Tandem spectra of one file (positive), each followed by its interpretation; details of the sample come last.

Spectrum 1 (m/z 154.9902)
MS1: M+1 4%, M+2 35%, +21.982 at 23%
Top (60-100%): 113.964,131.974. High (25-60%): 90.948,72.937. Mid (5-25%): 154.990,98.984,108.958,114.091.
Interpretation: Reads as inorganic or metal-containing ion. Eluted at 14.4 min. CE 25.

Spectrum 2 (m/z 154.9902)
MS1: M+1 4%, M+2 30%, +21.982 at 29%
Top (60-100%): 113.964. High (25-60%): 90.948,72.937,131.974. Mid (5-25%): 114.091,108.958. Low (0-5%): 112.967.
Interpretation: Reads as inorganic or metal-containing ion. Eluted at 14.1 min. CE 25.

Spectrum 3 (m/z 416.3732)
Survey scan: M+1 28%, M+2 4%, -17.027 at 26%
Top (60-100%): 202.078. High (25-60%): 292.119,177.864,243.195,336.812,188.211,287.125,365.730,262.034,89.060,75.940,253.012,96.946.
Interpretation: Ion formula probably C24H50NO4+. Much of the strong signal is not assigned to this ion. Eluted at 15.0 min. CE 25.

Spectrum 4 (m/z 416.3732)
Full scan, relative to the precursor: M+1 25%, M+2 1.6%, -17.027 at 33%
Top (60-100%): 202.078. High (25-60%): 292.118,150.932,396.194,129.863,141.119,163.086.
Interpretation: Ion formula probably C24H50NO4+. This scan alone may not settle the call. Eluted at 14.9 min. CE 25.

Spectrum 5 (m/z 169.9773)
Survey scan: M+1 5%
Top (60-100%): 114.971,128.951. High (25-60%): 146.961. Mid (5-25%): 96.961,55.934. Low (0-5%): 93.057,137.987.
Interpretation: Reads as inorganic or metal-containing ion. Eluted at 14.1 min. CE 25.

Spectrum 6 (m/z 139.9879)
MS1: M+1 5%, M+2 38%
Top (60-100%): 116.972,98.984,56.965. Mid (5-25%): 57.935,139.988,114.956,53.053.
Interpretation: Reads as inorganic or metal-containing ion. Eluted at 14.3 min. CE 25.

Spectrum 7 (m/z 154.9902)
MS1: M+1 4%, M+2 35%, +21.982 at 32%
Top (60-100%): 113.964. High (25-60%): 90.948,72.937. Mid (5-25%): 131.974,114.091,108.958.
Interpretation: Reads as inorganic or metal-containing ion. Eluted at 13.9 min. CE 25.

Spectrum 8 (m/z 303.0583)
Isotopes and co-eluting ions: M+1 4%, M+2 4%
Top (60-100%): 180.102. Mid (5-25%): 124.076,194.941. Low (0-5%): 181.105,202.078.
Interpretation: Reads as inorganic or metal-containing ion. This scan alone may not settle the call. Eluted at 14.1 min. CE 25.

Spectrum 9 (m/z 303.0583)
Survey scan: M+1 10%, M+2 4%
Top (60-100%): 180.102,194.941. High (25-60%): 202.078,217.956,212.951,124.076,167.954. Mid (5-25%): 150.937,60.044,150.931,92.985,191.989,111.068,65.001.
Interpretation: Reads as inorganic or metal-containing ion. This scan alone may not settle the call. Eluted at 14.9 min. CE 25.

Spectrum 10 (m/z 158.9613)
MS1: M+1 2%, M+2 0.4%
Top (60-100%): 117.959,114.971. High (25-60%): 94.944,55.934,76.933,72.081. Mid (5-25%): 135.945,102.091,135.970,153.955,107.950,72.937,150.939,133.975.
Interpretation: Reads as inorganic or metal-containing ion. Eluted at 15.0 min. CE 25.

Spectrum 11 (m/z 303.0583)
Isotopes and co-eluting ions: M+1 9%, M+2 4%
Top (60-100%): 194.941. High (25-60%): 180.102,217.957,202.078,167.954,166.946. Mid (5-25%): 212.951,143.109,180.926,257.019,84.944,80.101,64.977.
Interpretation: Reads as inorganic or metal-containing ion. Eluted at 15.2 min. CE 25.

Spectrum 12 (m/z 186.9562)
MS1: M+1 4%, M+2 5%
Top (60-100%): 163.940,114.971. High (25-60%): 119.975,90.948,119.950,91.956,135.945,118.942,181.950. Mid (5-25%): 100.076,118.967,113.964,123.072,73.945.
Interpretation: Reads as inorganic or metal-containing ion. Eluted at 14.5 min. CE 25.

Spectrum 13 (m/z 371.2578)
Top (60-100%): 129.054 [C6H9O3+],147.065. High (25-60%): 111.044 [C6H7O2+],101.060 [C5H9O2+]. Mid (5-25%): 71.086 [C5H11+],259.190.
Interpretation: Ion C24H35O3+, likely [M+H-H2O]+ of C24H36O4; structure open. Class: Benzene and substituted derivatives. This ion alone may not settle the call. The spectrum may be mixed. Eluted at 14.9 min. CE 25.

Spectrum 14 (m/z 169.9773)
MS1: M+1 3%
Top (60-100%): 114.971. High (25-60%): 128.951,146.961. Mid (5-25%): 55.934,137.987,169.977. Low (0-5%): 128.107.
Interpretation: Reads as inorganic or metal-containing ion. Eluted at 13.9 min. CE 25.

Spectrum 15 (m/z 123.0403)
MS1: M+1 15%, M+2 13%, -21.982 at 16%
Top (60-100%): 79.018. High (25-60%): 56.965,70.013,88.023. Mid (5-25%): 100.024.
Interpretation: Probably not a sample metabolite as such: magnesium adduct ion, MgC4H7N2O+. Eluted at 14.3 min. CE 25.

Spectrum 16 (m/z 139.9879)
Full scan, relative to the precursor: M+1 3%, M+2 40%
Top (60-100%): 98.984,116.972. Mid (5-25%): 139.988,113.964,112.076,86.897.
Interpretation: Reads as inorganic or metal-containing ion. Eluted at 14.9 min. CE 25.

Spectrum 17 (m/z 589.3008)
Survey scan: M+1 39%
Top (60-100%): 464.218 [C26H30N3O5+],465.224 [C26H31N3O5+•]. High (25-60%): 348.207 [C22H26N3O+],421.236. Mid (5-25%): 406.212 [C24H28N3O3+],392.197 [C23H26N3O3+],466.231,346.191 [C22H24N3O+],299.139 [C17H19N2O3+],405.205,447.215,349.210,301.155 [C17H21N2O3+],422.239.
Interpretation: Ion C33H41N4O6+, likely [M+H]+ of C33H40N4O6; structure open. Eluted at 14.8 min. CE 25.
Structure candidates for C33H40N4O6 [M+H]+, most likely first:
  CC=C1C(=CC2=NC(=Cc3[nH]c(CC4NC(=O)C(CC)=C4C)c(C)c3CCC(=O)O)C(CCC(=O)O)=C2C)NC(=O)C1C (in silico) 13%
  not listed 87%

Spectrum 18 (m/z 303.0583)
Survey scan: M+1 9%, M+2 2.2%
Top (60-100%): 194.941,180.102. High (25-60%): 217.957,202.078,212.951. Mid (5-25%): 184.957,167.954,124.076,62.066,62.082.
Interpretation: Reads as inorganic or metal-containing ion. This scan alone may not settle the call. Eluted at 15.0 min. CE 25.

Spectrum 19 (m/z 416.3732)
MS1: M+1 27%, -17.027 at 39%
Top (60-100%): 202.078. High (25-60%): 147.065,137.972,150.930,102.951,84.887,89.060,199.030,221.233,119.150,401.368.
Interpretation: Ion formula probably C24H50NO4+. Much of the strong signal is not assigned to this ion. Eluted at 14.7 min. CE 25.

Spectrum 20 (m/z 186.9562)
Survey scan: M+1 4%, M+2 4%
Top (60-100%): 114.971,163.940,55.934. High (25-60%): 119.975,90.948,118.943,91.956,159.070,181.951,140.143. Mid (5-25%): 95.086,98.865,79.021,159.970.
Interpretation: Reads as inorganic or metal-containing ion. Eluted at 14.7 min. CE 25.

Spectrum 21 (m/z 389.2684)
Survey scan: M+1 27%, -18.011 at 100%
Top (60-100%): 149.023 [C8H5O3+]. Mid (5-25%): 167.034 [C8H7O4+],71.086 [C5H11+],354.251,150.027. Low (0-5%): 372.262.
Interpretation: Ion C24H37O4+, likely [M+H]+ of C24H36O4; structure open. Eluted at 14.8 min. CE 25.
Structure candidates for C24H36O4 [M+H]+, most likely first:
  2-O-(2-ethylcyclohexyl) 1-O-octyl benzene-1,2-dicarboxylate, CCCCCCCCOC(=O)c1ccccc1C(=O)OC1CCCCC1CC 7%
  2-[(E)-hexadec-8-enoxy]carbonylbenzoic acid, CCCCCCCC=CCCCCCCCOC(=O)c1ccccc1C(=O)O 6%
  4-O-(2-cyclohexylethyl) 1-O-octyl benzene-1,4-dicarboxylate, CCCCCCCCOC(=O)c1ccc(C(=O)OCCC2CCCCC2)cc1 3%
  not listed 84%

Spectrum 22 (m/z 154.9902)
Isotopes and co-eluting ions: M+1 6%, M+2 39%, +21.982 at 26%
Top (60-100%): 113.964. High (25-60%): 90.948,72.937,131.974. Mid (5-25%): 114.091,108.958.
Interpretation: Reads as inorganic or metal-containing ion. Eluted at 15.0 min. CE 25.

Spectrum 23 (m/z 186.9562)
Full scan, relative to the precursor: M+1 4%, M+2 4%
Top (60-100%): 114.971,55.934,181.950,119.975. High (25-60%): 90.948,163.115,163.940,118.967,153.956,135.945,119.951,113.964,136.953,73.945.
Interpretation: Reads as inorganic or metal-containing ion. Eluted at 15.0 min. CE 25.

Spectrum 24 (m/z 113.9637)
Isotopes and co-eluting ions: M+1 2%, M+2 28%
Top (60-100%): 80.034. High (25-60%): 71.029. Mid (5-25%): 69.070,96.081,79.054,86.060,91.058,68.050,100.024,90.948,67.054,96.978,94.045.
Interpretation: No formula scored well. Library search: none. Eluted at 15.0 min. CE 25.

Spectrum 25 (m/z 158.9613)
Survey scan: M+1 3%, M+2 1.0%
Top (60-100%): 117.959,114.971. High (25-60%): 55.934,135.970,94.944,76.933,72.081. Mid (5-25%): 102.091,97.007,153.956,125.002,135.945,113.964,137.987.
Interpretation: Reads as inorganic or metal-containing ion. Eluted at 14.5 min. CE 25.

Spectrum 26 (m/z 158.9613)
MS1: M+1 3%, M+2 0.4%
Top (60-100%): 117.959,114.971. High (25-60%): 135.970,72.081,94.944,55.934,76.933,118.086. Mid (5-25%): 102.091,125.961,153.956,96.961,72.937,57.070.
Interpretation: Reads as inorganic or metal-containing ion. Eluted at 15.2 min. CE 25.

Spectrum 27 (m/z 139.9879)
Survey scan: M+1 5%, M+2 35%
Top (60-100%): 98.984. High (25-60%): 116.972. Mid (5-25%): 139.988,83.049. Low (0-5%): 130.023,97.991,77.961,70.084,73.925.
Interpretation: Reads as inorganic or metal-containing ion. This scan alone may not settle the call. Eluted at 14.7 min. CE 25.

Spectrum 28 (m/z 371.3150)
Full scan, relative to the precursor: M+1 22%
Top (60-100%): 129.055 [C6H9O3+],147.065 [C6H11O4+],111.044 [C6H7O2+]. High (25-60%): 101.060 [C5H9O2+],130.058,148.068. Mid (5-25%): 112.047,71.086 [C5H11+],102.063,72.089. Low (0-5%): 354.251,83.049 [C5H7O+],149.070.
Interpretation: [M+H]+ of C22H42O4; best candidate, uncertain: Di(2-ethylhexyl) adipate, CCCCC(CC)COC(=O)CCCCC(=O)OCC(CC)CCCC. Class: Fatty Acyls. Eluted at 14.9 min. CE 25.
Structure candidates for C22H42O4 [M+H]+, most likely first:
  Di(2-ethylhexyl) adipate, CCCCC(CC)COC(=O)CCCCC(=O)OCC(CC)CCCC 69%
  not listed 31%

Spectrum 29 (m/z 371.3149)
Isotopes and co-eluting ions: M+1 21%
Top (60-100%): 129.055 [C6H9O3+],147.065 [C6H11O4+]. High (25-60%): 111.044 [C6H7O2+],130.058,101.060 [C5H9O2+],148.068. Mid (5-25%): 112.047,102.063,71.086 [C5H11+],149.070,354.251. Low (0-5%): 83.049 [C5H7O+],260.194,72.089.
Interpretation: [M+H]+ of C22H42O4; best candidate, uncertain: Di(2-ethylhexyl) adipate, CCCCC(CC)COC(=O)CCCCC(=O)OCC(CC)CCCC. Class: Fatty Acyls. Eluted at 14.7 min. CE 25.
Structure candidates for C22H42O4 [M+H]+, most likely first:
  Di(2-ethylhexyl) adipate, CCCCC(CC)COC(=O)CCCCC(=O)OCC(CC)CCCC 69%
  not listed 31%

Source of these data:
Organism: Homo sapiens
Acquired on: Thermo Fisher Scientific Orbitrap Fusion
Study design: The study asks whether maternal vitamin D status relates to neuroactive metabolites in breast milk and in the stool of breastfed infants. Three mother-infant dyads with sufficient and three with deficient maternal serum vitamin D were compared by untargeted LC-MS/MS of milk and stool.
Run details: material: infant stool; extract: methanol; clinical group: maternal vitamin D sufficient (25-D >45 ng/mL); sample source: Infant Stool MS Ionization; chromatography: Reversed phase; Phenomenex Luna C18 (100 mm x 1 mm, 3-micron, 100 angstrom Pore)
Title: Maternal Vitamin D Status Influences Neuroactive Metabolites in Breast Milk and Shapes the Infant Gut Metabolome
